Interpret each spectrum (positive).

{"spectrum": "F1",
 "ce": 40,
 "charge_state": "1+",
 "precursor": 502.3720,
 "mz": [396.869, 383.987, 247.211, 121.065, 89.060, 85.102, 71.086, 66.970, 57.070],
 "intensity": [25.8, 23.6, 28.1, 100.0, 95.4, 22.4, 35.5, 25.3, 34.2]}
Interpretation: Tentative composition C27H52NO7+. Estimated probability 0.54. RT 864 s.
Fragment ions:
  m/z 57.070 C4H9+
  m/z 71.086 C5H11+
  m/z 85.102 C6H13+
  m/z 121.065 C8H9O+
Ranked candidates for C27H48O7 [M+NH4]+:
  0.12 CCCCCCCCCc1ccc(OCCOCCOCCOCCOCCOCCO)cc1
  0.06 CCCCCCCCCc1ccccc1OCCOCCOCCOCCOCCOCCO
  0.82 none of these

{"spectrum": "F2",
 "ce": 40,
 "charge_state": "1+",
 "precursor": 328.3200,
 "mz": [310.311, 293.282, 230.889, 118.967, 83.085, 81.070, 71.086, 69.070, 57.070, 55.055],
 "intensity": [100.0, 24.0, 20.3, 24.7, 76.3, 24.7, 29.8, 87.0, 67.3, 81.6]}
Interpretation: The ion is C20H42NO2+. Class: Fatty Acyls. Estimated probability 0.99. RT 865 s.
Fragment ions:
  m/z 55.055 C4H7+
  m/z 57.070 C4H9+
  m/z 69.070 C5H9+
  m/z 71.086 C5H11+
  m/z 81.070 C6H9+
  m/z 83.085 C6H11+

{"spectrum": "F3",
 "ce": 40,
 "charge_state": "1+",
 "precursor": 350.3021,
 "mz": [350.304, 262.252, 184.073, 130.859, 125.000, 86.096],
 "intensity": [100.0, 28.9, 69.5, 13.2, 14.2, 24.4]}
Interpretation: Candidate ion formulas, none certain: C20H41NNaO2+ 0.23. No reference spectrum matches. RT 865 s.

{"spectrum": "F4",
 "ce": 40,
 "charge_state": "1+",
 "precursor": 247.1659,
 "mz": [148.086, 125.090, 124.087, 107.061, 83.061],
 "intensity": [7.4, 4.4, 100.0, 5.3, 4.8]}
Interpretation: Tentative composition C12H19N6+. Estimated probability 0.74. RT 867 s.
Fragment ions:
  m/z 83.061 C4H7N2+
  m/z 107.061 C6H7N2+
  m/z 124.087 C6H10N3+
  m/z 148.086 C8H10N3+ (loss of C4H9N3)

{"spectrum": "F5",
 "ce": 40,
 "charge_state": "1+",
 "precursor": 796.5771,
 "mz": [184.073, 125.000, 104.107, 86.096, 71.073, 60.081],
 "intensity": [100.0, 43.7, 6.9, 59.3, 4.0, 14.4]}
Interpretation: Formula: undetermined. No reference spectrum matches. RT 869 s.

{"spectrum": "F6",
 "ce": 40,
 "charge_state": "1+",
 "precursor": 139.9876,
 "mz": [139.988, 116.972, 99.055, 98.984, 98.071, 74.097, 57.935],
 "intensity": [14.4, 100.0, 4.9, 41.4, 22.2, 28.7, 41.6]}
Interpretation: Likely inorganic or metal-containing ion. Estimated probability 0.80. RT 869 s.

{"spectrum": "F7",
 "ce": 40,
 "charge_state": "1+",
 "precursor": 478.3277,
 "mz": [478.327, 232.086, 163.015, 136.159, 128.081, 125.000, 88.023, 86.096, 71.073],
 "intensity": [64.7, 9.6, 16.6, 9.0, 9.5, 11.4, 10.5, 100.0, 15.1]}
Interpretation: Tentative composition C24H49NO6P+. Estimated probability 0.77. RT 873 s.
Fragment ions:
  m/z 86.096 C5H12N+
  m/z 125.000 C2H6O4P+
  m/z 163.015 C5H8O4P+
  m/z 478.327 C24H49NO6P+ (precursor)

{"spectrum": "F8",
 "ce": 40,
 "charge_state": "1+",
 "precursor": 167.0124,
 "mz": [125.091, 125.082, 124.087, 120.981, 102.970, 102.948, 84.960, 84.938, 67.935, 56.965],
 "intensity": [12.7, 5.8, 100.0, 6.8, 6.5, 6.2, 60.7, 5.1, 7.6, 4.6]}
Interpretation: Likely inorganic or metal-containing ion. A better scan would help confirm this. Estimated probability 0.78. RT 873 s.

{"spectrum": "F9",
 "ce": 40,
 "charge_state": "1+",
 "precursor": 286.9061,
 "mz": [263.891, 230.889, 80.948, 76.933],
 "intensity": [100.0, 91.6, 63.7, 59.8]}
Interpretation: Likely inorganic or metal-containing ion. Estimated probability 0.65. RT 874 s.

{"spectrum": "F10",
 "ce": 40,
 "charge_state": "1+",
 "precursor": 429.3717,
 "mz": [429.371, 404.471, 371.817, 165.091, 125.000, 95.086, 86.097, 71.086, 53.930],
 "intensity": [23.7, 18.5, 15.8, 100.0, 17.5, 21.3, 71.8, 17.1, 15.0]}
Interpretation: Formula: undetermined. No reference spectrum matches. RT 875 s.

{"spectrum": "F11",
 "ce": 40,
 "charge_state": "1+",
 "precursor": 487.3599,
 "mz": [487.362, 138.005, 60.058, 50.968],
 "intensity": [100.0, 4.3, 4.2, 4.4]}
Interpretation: The ion is C25H52NaO7+. This ion alone may not settle the call. RT 879 s.

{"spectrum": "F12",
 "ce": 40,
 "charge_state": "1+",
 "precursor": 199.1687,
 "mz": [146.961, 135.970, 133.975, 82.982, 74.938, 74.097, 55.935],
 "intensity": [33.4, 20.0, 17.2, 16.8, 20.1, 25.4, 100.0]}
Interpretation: Tentative composition C12H23O2+. A better scan would help confirm this. Some main peaks are unassigned, so the spectrum may be mixed. RT 880 s.

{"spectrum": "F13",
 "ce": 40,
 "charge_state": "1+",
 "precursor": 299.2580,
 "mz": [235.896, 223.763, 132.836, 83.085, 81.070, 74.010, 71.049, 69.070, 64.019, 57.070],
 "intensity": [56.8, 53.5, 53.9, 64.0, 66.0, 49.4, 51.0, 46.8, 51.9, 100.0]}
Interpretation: Likely formula C18H34O3 ([M+H]+, ion C18H35O3+). Some main peaks are unassigned, so the spectrum may be mixed. RT 881 s.

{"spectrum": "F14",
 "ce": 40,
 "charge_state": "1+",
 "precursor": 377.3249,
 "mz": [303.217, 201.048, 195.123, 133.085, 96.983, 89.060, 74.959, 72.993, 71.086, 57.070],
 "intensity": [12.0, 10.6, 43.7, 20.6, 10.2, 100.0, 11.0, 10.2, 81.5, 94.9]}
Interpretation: [M+H]+ of C21H44O5; a weak lead is 2-[2-[2-(2-tridecoxyethoxy)ethoxy]ethoxy]ethanol, CCCCCCCCCCCCCOCCOCCOCCOCCO or something close to it. Class: Organooxygen compounds. Estimated probability 0.55. RT 887 s.
Fragment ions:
  m/z 57.070 C4H9+
  m/z 71.086 C5H11+
  m/z 195.123 C8H19O5+
Ranked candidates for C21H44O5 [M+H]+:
  0.55 2-[2-[2-(2-tridecoxyethoxy)ethoxy]ethoxy]ethanol, CCCCCCCCCCCCCOCCOCCOCCOCCO
  0.45 none of these

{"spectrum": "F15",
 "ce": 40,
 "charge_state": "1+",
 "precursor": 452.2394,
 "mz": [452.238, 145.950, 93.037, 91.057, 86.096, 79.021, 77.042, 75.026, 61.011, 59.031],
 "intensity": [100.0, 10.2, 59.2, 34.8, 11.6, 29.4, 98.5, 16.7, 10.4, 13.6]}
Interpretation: Candidate ion formulas, none certain: C23H38N3O2S2+ 0.32. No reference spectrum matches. RT 888 s.

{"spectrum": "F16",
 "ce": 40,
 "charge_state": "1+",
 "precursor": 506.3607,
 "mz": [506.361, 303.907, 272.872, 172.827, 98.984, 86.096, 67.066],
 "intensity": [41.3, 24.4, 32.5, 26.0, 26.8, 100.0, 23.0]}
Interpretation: Tentative composition C26H53NO6P+. This ion alone may not settle the call. Estimated probability 0.65. RT 897 s.
Fragment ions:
  m/z 86.096 C5H12N+
  m/z 98.984 H4O4P+
  m/z 506.361 C26H53NO6P+ (precursor)

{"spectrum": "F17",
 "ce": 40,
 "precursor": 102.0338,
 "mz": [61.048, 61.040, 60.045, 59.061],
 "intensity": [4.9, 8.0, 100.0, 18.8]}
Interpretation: Formula: undetermined. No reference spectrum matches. RT 898 s.

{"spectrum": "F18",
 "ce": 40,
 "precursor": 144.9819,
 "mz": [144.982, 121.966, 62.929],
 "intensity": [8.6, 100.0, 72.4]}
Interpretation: Likely inorganic or metal-containing ion. Estimated probability 0.80. RT 899 s.

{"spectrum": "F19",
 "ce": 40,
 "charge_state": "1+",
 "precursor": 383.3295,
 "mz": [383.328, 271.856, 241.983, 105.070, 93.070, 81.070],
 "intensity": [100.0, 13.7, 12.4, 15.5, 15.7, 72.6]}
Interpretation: Candidate ion formulas, none certain: C27H43O+ 0.84. If C27H43O+: fragment formulas: 105.070 C8H9+, 93.070 C7H9+, 81.070 C6H9+. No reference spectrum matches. RT 901 s.

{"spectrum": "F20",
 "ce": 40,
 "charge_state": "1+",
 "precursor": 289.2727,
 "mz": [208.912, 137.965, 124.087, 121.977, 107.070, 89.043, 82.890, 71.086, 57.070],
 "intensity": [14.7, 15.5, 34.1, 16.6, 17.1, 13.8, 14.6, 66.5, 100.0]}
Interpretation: Tentative composition C17H37O3+. Estimated probability 0.65. RT 902 s.
Fragment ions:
  m/z 57.070 C4H9+
  m/z 71.086 C5H11+
  m/z 107.070 C4H11O3+

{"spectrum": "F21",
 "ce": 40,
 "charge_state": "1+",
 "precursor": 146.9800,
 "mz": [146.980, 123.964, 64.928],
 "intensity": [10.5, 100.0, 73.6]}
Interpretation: Likely inorganic or metal-containing ion. Estimated probability 0.80. RT 904 s.

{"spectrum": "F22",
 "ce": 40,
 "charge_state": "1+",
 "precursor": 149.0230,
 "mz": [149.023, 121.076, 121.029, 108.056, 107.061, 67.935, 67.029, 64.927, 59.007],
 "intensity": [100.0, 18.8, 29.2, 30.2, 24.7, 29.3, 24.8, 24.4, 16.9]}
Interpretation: The ion is C8H5O3+. A better scan would help confirm this. RT 908 s.

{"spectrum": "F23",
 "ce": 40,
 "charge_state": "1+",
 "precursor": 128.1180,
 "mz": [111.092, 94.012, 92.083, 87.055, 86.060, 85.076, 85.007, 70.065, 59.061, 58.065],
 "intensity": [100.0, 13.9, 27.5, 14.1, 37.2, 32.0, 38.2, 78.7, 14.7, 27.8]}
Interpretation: Tentative composition C6H14N3+. This spectrum alone may not be enough to confirm it. Estimated probability 0.84. The spectrum may be mixed. RT 912 s.
Fragment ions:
  m/z 58.065 C3H8N+ (loss of C3H6N2)
  m/z 59.061 C2H7N2+ (loss of C4H7N)
  m/z 70.065 C4H8N+ (loss of C2H6N2)
  m/z 85.076 C4H9N2+ (loss of C2H5N)
  m/z 111.092 C6H11N2+ (loss of NH3)
Ranked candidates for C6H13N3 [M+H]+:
  0.16 2-(2-methyl-4,5-dihydroimidazol-1-yl)ethanamine, CC1=NCCN1CCN
  0.09 (2-methyl-1,4,5,6-tetrahydropyrimidin-6-yl)methanamine, CC1=NCCC(CN)N1
  0.75 none of these

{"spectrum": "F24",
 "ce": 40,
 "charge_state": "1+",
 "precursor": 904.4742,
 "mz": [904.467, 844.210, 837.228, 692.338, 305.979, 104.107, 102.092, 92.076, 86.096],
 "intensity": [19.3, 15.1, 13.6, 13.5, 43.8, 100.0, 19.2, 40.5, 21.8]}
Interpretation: Formula: undetermined. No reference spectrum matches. RT 912 s.

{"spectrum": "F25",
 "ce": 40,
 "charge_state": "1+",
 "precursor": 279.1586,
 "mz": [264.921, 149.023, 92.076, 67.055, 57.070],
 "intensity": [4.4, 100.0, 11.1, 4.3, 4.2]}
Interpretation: [M+H]+ of C16H22O4; a weak lead is Dibutyl phthalate, CCCCOC(=O)c1ccccc1C(=O)OCCCC or something close to it. Class: Benzene and substituted derivatives. Estimated probability 0.52. RT 913 s.
Fragment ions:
  m/z 57.070 C4H9+
  m/z 67.055 C5H7+
  m/z 149.023 C8H5O3+
Ranked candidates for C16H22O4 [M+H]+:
  0.48 Dibutyl phthalate, CCCCOC(=O)c1ccccc1C(=O)OCCCC
  0.10 Diisobutyl phthalate, CC(C)COC(=O)c1ccccc1C(=O)OCC(C)C
  0.05 MEHP, CCCCC(CC)COC(=O)c1ccccc1C(=O)O
  0.03 Octyl hydrogen phthalate, CCCCCCCCOC(=O)c1ccccc1C(=O)O
  0.34 none of these

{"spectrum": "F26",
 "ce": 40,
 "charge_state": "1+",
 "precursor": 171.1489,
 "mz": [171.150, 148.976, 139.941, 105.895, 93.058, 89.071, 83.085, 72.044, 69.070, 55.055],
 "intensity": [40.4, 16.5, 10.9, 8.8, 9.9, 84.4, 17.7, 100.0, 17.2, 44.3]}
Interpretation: Likely formula C9H18N2O ([M+H]+, ion C9H19N2O+). Estimated probability 0.88. RT 915 s.
Fragment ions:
  m/z 55.055 C4H7+
  m/z 69.070 C5H9+
  m/z 72.044 C3H6NO+ (loss of C6H13N)
  m/z 83.085 C6H11+ (loss of C3H8N2O)
  m/z 89.071 C3H9N2O+ (loss of C6H10)
  m/z 171.150 C9H19N2O+ (precursor)
Ranked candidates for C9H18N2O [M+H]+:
  0.27 3-Cyclohexyl-1,1-dimethylurea, CN(C)C(=O)NC1CCCCC1
  0.73 none of these

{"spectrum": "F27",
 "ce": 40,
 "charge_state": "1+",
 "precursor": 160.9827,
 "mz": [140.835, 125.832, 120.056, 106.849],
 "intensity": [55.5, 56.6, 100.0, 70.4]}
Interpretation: Likely inorganic or metal-containing ion. Estimated probability 0.65. RT 918 s.

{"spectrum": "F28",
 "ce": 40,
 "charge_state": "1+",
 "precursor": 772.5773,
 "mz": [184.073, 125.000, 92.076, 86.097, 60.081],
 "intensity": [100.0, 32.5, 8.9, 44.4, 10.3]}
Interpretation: Formula: undetermined. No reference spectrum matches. RT 924 s.

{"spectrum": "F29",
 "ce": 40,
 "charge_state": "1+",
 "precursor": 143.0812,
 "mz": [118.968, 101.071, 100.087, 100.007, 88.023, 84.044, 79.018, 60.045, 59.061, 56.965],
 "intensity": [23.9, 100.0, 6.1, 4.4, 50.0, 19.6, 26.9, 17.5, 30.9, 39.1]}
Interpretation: Likely formula C6H10N2O2 ([M+H]+, ion C6H11N2O2+). Estimated probability 0.81. RT 927 s.
Fragment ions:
  m/z 59.061 C2H7N2+ (loss of C4H4O2)
  m/z 60.045 C2H6NO+ (loss of C4H5NO)
  m/z 79.018 C5H3O+ (loss of CH8N2O)
  m/z 84.044 C4H6NO+ (loss of C2H5NO)
  m/z 101.071 C4H9N2O+ (loss of C2H2O)
Ranked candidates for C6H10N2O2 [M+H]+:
  0.21 N-[(Z)-2-acetamidoethenyl]acetamide, CC(=O)NC=CNC(C)=O
  0.05 CC(=O)N=C(C)NC(C)=O (in silico)
  0.05 CC(=O)N1CCN1C(C)=O (in silico)
  0.69 none of these

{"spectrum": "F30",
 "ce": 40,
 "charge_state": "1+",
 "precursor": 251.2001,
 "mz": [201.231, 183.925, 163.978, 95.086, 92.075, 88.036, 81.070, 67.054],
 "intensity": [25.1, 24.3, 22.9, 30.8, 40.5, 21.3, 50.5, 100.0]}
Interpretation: Tentative composition C16H27O2+. Estimated probability 0.82. RT 928 s.
Fragment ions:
  m/z 67.054 C5H7+
  m/z 81.070 C6H9+
  m/z 95.086 C7H11+

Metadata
Organism or sample type: Canis lupus familiaris
Instrument: Thermo Q Exactive Orbitrap
Material: serum
Sample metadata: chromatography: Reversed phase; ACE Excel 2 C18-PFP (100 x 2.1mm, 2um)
Project: Canine Diabetes - Preliminary Evaluation of Testing Methods
Repository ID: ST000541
